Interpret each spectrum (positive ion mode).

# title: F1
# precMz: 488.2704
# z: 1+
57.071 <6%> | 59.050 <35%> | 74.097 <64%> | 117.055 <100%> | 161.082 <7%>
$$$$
Ion formula probably C20H42NO12+. Confidence 0.72. RT 4.7 min.
Peak assignments: 57.071 = C4H9+; 59.050 = C3H7O+; 117.055 = C5H9O3+; 161.082 = C7H13O4+

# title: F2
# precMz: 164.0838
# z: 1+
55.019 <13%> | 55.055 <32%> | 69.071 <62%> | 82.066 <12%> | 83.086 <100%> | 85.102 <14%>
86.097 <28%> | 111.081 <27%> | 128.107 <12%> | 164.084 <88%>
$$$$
Losses from the precursor: HCl to 128.107. Low-mass fragments fit 128.107 C7H14NO+, 111.081 C7H11O+, 86.097 C5H12N+, 85.102 C6H13+, 83.086 C6H11+, 82.066 C5H8N+, 69.071 C5H9+. Often a marker: 86.097 (leucine or isoleucine immonium); isomers are possible. Formula: undetermined. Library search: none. RT 4.7 min.

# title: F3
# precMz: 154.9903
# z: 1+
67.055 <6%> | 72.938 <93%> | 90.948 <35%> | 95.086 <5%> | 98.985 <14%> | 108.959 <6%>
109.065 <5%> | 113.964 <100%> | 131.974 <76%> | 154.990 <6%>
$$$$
Likely inorganic or metal-containing ion. Confidence 0.80. RT 4.7 min.

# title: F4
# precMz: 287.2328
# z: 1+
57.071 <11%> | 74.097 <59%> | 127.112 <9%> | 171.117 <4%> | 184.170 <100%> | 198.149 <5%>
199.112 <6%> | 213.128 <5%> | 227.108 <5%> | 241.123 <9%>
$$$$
Likely formula C15H30N2O3 ([M+H]+, ion C15H31N2O3+). Confidence 0.71. RT 4.6 min.
Chance of each structure for C15H30N2O3 [M+H]+: carboxymethyl-dimethyl-[3-(octanoylamino)propyl]azanium, CCCCCCCC(=O)NCCC[N+](C)(C)CC(=O)[O-] (16%); other (84%)
Peak assignments: 57.071 = C4H9+; 74.097 = C4H12N+; 127.112 = C8H15O+; 184.170 = C11H22NO+; 198.149 = C11H20NO2+

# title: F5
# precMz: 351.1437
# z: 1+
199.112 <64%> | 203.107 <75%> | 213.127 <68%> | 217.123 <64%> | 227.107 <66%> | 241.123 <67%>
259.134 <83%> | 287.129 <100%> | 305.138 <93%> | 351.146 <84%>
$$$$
Likely formula C18H22O7 ([M+H]+, ion C18H23O7+). Confidence 0.85. RT 4.6 min.
Peak assignments: 199.112 = C14H15O+; 203.107 = C13H15O2+; 213.127 = C15H17O+; 217.123 = C14H17O2+; 227.107 = C15H15O2+; 241.123 = C16H17O2+; 259.134 = C16H19O3+; 287.129 = C17H19O4+; 305.138 = C17H21O5+; 351.146 = precursor

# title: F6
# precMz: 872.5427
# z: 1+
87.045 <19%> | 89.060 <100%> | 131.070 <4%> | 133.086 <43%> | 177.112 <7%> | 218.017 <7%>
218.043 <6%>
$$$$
[M+NH4]+ of C38H78O20, probably OCCOCCOCCOCCOCCOCCOCCOCCOCCOCCOCCOCCOCCOCCOCCOCCOCCOCCOCCO. Class: Organooxygen compounds. Confidence 0.72. RT 4.7 min.
Chance of each structure for C38H78O20 [M+NH4]+: OCCOCCOCCOCCOCCOCCOCCOCCOCCOCCOCCOCCOCCOCCOCCOCCOCCOCCOCCO (72%); other (28%)
Peak assignments: 87.045 = C4H7O2+; 89.060 = C4H9O2+; 131.070 = C6H11O3+; 133.086 = C6H13O3+; 177.112 = C8H17O4+

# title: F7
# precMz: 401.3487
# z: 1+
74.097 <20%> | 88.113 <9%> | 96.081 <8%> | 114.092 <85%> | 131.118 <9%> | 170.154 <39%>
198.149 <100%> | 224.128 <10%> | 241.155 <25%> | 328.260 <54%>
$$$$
Low-mass fragments fit 170.154 C10H20NO+, 131.118 C6H15N2O+, 114.092 C6H12NO+, 96.081 C6H10N+, 88.113 C5H14N+, 74.097 C4H12N+. Tentative formulas, best first: C21H45N4O3+ (79% of fragment height). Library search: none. RT 4.7 min.

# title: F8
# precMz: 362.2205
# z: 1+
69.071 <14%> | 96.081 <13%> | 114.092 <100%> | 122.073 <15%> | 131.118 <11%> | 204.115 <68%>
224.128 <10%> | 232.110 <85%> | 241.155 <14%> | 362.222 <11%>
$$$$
Low-mass fragments fit 131.118 C6H15N2O+, 114.092 C6H12NO+, 96.081 C6H10N+. Formula: undetermined. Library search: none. RT 4.7 min.

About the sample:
Source given for the study: environmental samples
Acquired on: Q Exactive
This injection: setting: shipboard incubation experiment; material: seawater dissolved organic matter (PPL extract); method: LC-MS/MS positive mode, Q Exactive
Title: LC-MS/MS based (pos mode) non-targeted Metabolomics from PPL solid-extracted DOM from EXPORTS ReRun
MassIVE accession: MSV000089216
